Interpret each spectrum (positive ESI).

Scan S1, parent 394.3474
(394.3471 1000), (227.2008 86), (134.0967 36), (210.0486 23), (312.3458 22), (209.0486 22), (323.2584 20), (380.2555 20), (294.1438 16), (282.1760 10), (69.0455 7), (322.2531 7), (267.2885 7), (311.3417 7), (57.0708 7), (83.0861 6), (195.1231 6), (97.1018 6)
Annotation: Tentative composition C28H44N+. The call may need more than this one scan. RT = 1116 s

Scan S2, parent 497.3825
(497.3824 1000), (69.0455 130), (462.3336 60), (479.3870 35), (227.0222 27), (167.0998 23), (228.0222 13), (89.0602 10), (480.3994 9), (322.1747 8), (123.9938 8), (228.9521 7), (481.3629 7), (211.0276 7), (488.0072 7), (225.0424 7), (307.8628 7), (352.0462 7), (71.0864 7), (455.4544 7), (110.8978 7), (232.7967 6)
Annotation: Fragments with one fitting formula: 89.0602 C4H9O2+, 71.0864 C5H11+, 69.0455 C3H5N2+. RT = 1117 s

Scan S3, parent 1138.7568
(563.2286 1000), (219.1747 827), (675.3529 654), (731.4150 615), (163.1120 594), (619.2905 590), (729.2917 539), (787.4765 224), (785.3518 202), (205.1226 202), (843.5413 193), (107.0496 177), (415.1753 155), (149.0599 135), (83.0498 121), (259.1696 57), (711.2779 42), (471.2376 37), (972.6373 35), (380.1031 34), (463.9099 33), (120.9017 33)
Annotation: Fragments with one fitting formula: 107.0496 C7H7O+, 83.0498 C5H7O+. RT = 1117 s

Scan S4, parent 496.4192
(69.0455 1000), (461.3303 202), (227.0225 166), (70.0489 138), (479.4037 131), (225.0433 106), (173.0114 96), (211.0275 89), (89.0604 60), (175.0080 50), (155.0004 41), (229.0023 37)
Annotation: Fragments with one fitting formula: 89.0604 C4H9O2+, 69.0455 C3H5N2+. RT = 1118 s

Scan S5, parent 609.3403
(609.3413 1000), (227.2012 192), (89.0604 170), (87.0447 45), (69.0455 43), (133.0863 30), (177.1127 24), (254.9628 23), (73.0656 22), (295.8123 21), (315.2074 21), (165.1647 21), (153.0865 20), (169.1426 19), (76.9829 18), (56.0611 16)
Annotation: Fragments with one fitting formula: 89.0604 C4H9O2+, 87.0447 C4H7O2+, 69.0455 C3H5N2+. RT = 1118 s

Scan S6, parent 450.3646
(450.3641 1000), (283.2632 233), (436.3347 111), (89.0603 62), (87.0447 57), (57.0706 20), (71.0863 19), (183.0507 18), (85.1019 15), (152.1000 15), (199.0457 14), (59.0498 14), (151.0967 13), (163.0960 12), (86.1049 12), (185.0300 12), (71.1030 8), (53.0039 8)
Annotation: Fragments with one fitting formula: 89.0603 C4H9O2+, 87.0447 C4H7O2+, 57.0706 C4H9+. RT = 1119 s

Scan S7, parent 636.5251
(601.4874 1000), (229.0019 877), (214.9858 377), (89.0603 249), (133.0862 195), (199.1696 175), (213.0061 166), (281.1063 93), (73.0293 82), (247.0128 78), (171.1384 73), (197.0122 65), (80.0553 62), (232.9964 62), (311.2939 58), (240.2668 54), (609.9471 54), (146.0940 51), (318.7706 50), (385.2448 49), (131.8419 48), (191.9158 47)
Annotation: Fragments with one fitting formula: 133.0862 C6H13O3+, 89.0603 C4H9O2+, 73.0293 C3H5O2+. RT = 1119 s

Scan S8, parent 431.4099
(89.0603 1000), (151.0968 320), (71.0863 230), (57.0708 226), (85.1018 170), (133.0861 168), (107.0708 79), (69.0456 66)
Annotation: [M+H]+ of C26H54O4; a weak lead is 2-[2-(2-icosoxyethoxy)ethoxy]ethanol, CCCCCCCCCCCCCCCCCCCCOCCOCCOCCO or something close to it. Likely class: Organooxygen compounds. RT = 1120 s.
Chance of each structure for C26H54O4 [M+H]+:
- 2-[2-(2-icosoxyethoxy)ethoxy]ethanol, CCCCCCCCCCCCCCCCCCCCOCCOCCOCCO: 0.66
- CC(C)CCCC(C)CCCC(C)CCCC(C)CCOCCOCCOCCO: 0.07
- not listed: 0.27

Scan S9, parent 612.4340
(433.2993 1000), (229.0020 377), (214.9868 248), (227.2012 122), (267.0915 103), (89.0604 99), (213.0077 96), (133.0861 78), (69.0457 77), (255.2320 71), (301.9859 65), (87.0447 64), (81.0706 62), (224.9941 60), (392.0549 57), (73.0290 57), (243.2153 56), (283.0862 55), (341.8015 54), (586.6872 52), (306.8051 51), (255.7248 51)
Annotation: Fragments with one fitting formula: 89.0604 C4H9O2+, 87.0447 C4H7O2+, 81.0706 C6H9+. RT = 1121 s

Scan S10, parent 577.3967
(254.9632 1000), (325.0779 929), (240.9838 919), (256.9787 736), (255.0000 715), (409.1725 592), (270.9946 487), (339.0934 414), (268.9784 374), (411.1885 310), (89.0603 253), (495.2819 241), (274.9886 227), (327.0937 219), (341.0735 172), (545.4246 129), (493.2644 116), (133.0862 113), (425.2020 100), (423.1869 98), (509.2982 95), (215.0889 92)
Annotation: Fragments with one fitting formula: 133.0862 C6H13O3+, 89.0603 C4H9O2+. RT = 1121 s

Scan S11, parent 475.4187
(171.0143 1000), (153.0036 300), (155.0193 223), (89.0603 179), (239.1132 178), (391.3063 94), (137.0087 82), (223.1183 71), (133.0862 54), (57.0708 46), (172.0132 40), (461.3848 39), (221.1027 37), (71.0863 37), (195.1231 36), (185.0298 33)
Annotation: Fragments with one fitting formula: 133.0862 C6H13O3+, 89.0603 C4H9O2+. RT = 1121 s

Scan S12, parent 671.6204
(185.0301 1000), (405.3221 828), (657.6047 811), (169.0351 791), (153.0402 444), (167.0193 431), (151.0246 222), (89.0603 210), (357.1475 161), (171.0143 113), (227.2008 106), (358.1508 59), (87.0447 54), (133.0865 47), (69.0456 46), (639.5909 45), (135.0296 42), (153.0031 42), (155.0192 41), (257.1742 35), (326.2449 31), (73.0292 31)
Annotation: Fragments with one fitting formula: 89.0603 C4H9O2+, 87.0447 C4H7O2+. RT = 1122 s

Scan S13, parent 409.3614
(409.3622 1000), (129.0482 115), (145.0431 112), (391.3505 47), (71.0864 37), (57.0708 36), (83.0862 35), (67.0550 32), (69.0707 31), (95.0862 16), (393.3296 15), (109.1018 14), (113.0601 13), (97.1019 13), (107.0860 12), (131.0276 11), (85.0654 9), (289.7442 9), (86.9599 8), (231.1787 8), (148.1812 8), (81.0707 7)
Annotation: Fragments with one fitting formula: 83.0862 C6H11+, 71.0864 C5H11+, 57.0708 C4H9+. RT = 1123 s

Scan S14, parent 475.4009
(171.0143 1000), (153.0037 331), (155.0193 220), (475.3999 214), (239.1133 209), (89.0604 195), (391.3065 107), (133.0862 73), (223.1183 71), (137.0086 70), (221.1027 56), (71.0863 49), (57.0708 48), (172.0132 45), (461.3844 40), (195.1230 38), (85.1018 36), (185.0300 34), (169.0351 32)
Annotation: Fragments with one fitting formula: 133.0862 C6H13O3+, 89.0604 C4H9O2+. RT = 1124 s

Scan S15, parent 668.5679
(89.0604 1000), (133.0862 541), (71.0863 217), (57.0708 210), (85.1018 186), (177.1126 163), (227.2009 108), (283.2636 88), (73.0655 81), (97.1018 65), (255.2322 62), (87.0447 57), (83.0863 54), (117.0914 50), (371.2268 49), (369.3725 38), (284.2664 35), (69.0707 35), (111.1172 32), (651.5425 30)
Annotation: Fragments with one fitting formula: 133.0862 C6H13O3+, 89.0604 C4H9O2+, 71.0863 C5H11+. RT = 1124 s

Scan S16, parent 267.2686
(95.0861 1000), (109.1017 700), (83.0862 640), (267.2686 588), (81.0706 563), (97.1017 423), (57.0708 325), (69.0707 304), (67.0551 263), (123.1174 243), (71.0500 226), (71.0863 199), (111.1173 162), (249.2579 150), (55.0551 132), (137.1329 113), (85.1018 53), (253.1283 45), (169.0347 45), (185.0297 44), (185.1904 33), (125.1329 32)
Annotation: Composition C18H35O+; not identified further. Likely class: Fatty Acyls. RT = 1126 s

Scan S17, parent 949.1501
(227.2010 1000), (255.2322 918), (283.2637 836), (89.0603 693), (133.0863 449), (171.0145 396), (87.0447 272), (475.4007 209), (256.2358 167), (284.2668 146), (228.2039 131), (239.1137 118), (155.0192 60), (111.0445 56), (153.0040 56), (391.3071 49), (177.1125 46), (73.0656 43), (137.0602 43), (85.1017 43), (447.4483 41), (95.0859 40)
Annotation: Fragments with one fitting formula: 133.0863 C6H13O3+, 89.0603 C4H9O2+, 87.0447 C4H7O2+. RT = 1126 s

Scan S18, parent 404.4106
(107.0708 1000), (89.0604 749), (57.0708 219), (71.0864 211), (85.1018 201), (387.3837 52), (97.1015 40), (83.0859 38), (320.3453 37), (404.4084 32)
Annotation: [M+NH4]+ of C24H50O3; a weak lead is 2-(2-icosoxyethoxy)ethanol, CCCCCCCCCCCCCCCCCCCCOCCOCCO or something close to it. RT = 1126 s.
Chance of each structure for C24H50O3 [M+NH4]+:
- 2-(2-icosoxyethoxy)ethanol, CCCCCCCCCCCCCCCCCCCCOCCOCCO: 0.66
- not listed: 0.34

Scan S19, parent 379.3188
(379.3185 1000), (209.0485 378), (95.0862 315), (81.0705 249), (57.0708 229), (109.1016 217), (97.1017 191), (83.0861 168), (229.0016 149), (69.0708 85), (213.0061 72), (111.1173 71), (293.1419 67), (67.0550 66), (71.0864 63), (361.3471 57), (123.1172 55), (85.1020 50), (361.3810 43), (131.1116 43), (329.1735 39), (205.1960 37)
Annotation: Fragments with one fitting formula: 95.0862 C7H11+, 81.0705 C6H9+, 57.0708 C4H9+. RT = 1126 s

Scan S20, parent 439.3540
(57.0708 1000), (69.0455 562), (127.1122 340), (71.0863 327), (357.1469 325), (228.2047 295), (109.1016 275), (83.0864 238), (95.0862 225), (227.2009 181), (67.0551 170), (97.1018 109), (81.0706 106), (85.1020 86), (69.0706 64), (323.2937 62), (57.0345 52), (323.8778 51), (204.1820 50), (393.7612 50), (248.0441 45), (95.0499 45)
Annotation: Tentative composition C25H47N2O4+. RT = 1127 s

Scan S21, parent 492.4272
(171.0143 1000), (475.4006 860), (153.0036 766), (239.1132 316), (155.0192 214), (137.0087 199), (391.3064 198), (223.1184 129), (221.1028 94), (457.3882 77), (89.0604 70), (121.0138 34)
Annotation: Precursor loses NH3 to 475.4006. Fragments with one fitting formula: 89.0604 C4H9O2+. RT = 1128 s

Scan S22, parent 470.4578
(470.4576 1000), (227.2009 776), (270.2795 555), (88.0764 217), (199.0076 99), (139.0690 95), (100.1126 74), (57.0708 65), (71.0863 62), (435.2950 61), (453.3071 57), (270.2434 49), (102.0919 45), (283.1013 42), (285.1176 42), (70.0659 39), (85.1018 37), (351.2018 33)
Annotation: Tentative composition C29H60NO3+. RT = 1128 s

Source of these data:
Instrument: Q Exactive
Run type: blank
Title: Tiny Earth JGI strains Batch 1
Repository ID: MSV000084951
